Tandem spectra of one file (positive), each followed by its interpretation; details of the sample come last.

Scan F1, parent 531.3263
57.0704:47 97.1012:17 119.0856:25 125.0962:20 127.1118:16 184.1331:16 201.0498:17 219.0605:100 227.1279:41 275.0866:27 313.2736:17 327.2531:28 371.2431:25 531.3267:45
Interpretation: Low-mass fragments fit 127.1118 C8H15O+, 125.0962 C8H13O+, 119.0856 C9H11+, 97.1012 C7H13+, 57.0704 C4H9+. RT = 6.8 min

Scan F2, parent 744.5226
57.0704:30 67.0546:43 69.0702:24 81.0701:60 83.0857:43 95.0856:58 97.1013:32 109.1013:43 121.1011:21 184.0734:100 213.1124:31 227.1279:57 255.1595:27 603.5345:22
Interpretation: Low-mass fragments fit 121.1011 C9H13+, 109.1013 C8H13+, 97.1013 C7H13+, 95.0856 C7H11+, 83.0857 C6H11+, 81.0701 C6H9+, 69.0702 C5H9+, 67.0546 C5H7+, 57.0704 C4H9+. RT = 6.8 min

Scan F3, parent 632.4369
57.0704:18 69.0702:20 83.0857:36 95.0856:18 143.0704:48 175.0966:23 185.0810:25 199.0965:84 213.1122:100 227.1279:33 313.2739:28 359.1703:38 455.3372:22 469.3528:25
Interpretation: Ion formula probably C33H62NO10+. Estimated probability 0.56. RT = 6.8 min.
Peaks:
m/z 469.3528 C27H49O6+ loss of C6H13NO4
m/z 455.3372 C26H47O6+ loss of C7H15NO4
m/z 359.1703 C17H27O8+
m/z 313.2739 C19H37O3+
m/z 227.1279 C12H19O4+
m/z 213.1122 C11H17O4+
m/z 199.0965 C10H15O4+
m/z 185.0810 C9H13O4+
m/z 175.0966 C8H15O4+
m/z 143.0704 C7H11O3+
m/z 95.0856 C7H11+
m/z 83.0857 C6H11+
m/z 69.0702 C5H9+
m/z 57.0704 C4H9+

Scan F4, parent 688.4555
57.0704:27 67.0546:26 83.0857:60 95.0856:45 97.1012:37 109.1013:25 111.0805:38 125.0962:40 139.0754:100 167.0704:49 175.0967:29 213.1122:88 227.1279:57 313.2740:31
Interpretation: Low-mass fragments fit 167.0704 C9H11O3+, 125.0962 C8H13O+, 111.0805 C7H11O+, 109.1013 C8H13+, 97.1012 C7H13+, 95.0856 C7H11+, 83.0857 C6H11+, 67.0546 C5H7+, 57.0704 C4H9+. RT = 6.8 min

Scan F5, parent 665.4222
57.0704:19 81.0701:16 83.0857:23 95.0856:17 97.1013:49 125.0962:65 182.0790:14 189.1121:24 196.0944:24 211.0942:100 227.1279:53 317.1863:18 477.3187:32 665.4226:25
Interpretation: Ion formula probably C35H62NaO10+. RT = 6.8 min.
Peaks:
m/z 665.4226 precursor
m/z 477.3187 C26H46NaO6+ loss of C9H16O4
m/z 227.1279 C12H19O4+
m/z 211.0942 C9H16NaO4+
m/z 189.1121 C9H17O4+
m/z 125.0962 C8H13O+
m/z 97.1013 C7H13+
m/z 95.0856 C7H11+
m/z 83.0857 C6H11+
m/z 81.0701 C6H9+
m/z 57.0704 C4H9+

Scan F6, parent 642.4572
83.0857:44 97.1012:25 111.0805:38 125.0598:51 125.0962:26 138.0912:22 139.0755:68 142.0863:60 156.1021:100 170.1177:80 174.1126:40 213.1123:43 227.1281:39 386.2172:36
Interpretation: Ion C35H64NO9+, likely [M+H]+ of C35H63NO9; structure open. Estimated probability 0.84. RT = 6.8 min.
Peaks:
m/z 386.2172 C19H32NO7+
m/z 227.1281 C12H19O4+
m/z 213.1123 C11H17O4+
m/z 174.1126 C8H16NO3+
m/z 170.1177 C9H16NO2+
m/z 156.1021 C8H14NO2+
m/z 142.0863 C7H12NO2+
m/z 139.0755 C8H11O2+
m/z 138.0912 C8H12NO+
m/z 125.0962 C8H13O+
m/z 125.0598 C7H9O2+
m/z 111.0805 C7H11O+
m/z 97.1012 C7H13+
m/z 83.0857 C6H11+

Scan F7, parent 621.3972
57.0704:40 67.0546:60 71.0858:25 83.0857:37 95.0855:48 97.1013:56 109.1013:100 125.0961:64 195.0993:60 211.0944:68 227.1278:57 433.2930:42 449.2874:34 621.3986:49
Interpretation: Candidate ion formulas, none certain: C33H58NaO9+ (100% of fragment height). Low-mass fragments fit 125.0961 C8H13O+, 109.1013 C8H13+, 97.1013 C7H13+, 95.0855 C7H11+, 83.0857 C6H11+, 71.0858 C5H11+, 67.0546 C5H7+, 57.0704 C4H9+. RT = 6.9 min

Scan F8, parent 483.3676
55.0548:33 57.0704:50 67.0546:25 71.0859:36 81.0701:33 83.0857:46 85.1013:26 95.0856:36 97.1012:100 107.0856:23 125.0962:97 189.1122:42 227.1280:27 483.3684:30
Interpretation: Candidate ion formulas, none certain: C28H51O6+ (100% of fragment height). Top candidate: [M+H]+ of C28H50O6. Under C28H51O6+: fragments: 227.1280 C12H19O4+, 189.1122 C9H17O4+, 125.0962 C8H13O+, 107.0856 C8H11+, 97.1012 C7H13+, 95.0856 C7H11+, 85.1013 C6H13+, 83.0857 C6H11+, 81.0701 C6H9+, 71.0859 C5H11+, 67.0546 C5H7+, 57.0704 C4H9+, 55.0548 C4H7+. RT = 6.9 min

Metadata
Organism or sample type: Homo sapiens
Mass spectrometer: Q Exactive
Material: human milk
